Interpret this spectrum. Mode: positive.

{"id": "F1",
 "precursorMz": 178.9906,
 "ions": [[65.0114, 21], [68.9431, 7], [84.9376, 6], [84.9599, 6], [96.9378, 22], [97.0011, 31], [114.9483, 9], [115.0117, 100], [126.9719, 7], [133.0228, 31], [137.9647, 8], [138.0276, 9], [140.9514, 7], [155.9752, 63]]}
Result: Likely inorganic or metal-containing ion. This scan alone may not settle the call. Confidence 0.78. Elutes at 22.8 min.

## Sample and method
Source: Camellia sinensis
MS platform: Thermo Q-Exactive Focus
Study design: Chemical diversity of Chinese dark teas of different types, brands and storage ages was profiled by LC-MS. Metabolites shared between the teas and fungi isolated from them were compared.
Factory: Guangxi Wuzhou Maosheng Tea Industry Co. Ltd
Material: dark tea leaves
Treatment: Liubao tea
Time: 6 years storage
Title: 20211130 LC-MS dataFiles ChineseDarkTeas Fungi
Keywords: Chinese dark teas, fungi
